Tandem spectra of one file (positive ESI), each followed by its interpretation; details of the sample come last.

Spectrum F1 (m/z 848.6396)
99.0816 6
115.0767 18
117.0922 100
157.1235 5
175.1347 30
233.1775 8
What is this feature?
Assigned ions: 175.1347 C9H19O3+, 117.0922 C6H13O2+, 115.0767 C6H11O2+. [M+NH4]+ of C42H86O15, probably CC(O)COC(C)COC(C)COC(C)COC(C)COC(C)COC(C)COC(C)COC(C)COC(C)COC(C)COC(C)COC(C)COC(C)CO. Likely class: Organooxygen compounds. Estimated probability 0.77. Retention 968 s.
Chance of each structure for C42H86O15 [M+NH4]+: CC(O)COC(C)COC(C)COC(C)COC(C)COC(C)COC(C)COC(C)COC(C)COC(C)COC(C)COC(C)COC(C)COC(C)CO, p=0.77 | other, p=0.23

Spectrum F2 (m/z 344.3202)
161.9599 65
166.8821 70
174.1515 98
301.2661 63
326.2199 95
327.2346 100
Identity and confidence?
Tentative composition C20H42NO3+. Retention 971 s.

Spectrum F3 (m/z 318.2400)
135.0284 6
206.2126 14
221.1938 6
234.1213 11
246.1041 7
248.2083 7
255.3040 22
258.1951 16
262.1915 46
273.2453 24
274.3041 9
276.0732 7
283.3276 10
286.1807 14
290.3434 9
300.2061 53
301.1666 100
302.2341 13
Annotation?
Tentative composition C18H33NNaO2+. Another ion of the same compound would help confirm this. Retention 973 s.

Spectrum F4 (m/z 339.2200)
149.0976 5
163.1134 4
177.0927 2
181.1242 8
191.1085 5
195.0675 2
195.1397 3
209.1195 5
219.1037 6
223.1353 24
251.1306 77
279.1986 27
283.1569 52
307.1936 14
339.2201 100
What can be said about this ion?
Fragment formulas: 283.1569 C15H23O5+, 279.1986 C17H27O3+, 251.1306 C14H19O4+. Likely formula C19H30O5 ([M+H]+, ion C19H31O5+). Estimated probability 0.84. Retention 978 s.

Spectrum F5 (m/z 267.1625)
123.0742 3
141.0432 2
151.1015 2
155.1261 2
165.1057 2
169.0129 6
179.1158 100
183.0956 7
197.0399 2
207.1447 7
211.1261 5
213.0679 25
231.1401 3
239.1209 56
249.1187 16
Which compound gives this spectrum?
Composition C15H23O4+; not identified further. This scan alone may not settle the call. Much of the strong signal is not assigned to this ion. Retention 984 s.

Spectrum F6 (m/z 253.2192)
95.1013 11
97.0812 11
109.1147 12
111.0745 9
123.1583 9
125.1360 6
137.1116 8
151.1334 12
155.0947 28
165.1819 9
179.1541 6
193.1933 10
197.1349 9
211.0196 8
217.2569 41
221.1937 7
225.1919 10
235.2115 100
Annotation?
Composition C16H29O2+; not identified further. This scan alone may not settle the call. Much of the strong signal is not assigned to this ion. Retention 996 s.

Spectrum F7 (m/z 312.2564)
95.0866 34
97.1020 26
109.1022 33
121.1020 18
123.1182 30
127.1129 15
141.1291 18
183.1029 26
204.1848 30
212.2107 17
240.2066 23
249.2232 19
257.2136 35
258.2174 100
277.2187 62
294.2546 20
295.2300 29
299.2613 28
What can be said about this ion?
Likely formula C18H30O3 ([M+NH4]+, ion C18H34NO3+). This scan alone may not settle the call. Estimated probability 0.72. Retention 1002 s.

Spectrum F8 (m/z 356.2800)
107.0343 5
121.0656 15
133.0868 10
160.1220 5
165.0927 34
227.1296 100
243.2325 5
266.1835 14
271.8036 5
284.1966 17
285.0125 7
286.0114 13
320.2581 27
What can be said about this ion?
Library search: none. Tentative formulas, best first: C20H38NO4+ (score 0.33, explains 54%). Mass differences fit 2 H2O to 320.2581. Retention 1015 s.

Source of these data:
Source: Mus musculus
Instrument: LTQ Orbitrap Velos
Preparation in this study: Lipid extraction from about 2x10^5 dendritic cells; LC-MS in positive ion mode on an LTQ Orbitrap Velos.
Time: 0 h
Material: dendritic cells
Method: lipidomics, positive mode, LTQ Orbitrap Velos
Treatment: untreated
Data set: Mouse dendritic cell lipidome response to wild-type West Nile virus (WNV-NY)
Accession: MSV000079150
